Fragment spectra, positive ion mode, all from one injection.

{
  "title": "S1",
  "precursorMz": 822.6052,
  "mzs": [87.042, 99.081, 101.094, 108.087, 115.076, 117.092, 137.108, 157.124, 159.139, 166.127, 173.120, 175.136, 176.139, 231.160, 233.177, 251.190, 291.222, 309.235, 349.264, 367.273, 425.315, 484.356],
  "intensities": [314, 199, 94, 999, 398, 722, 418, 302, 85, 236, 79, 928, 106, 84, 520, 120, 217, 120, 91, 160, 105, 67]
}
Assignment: Small ions: 157.124 C9H17O2+, 137.108 C8H13N2+. No formula scored well. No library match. RT = 602 s

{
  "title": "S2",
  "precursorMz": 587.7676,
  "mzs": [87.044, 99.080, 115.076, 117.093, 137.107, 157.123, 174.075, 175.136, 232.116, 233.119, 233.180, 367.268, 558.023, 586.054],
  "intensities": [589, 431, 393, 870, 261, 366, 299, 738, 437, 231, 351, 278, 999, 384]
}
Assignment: Small ions: 117.093 C6H13O2+, 87.044 C4H7O2+. No formula scored well. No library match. RT = 620 s

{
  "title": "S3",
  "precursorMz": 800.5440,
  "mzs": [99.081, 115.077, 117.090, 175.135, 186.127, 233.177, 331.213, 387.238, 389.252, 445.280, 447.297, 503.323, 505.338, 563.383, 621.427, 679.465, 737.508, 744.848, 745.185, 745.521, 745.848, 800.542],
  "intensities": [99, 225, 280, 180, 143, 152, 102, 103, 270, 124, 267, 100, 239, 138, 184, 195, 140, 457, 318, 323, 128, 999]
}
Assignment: No formula scored well. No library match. RT = 593 s

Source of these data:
Source: Homo sapiens
Acquired on: maXis
Study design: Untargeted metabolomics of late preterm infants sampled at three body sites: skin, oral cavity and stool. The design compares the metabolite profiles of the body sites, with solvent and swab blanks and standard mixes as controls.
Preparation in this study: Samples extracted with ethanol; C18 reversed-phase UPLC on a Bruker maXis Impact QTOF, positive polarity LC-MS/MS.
Method: C18 RP-UPLC maXis Impact positive mode
Material: skin swab
Clinical group: healthy late preterm infant
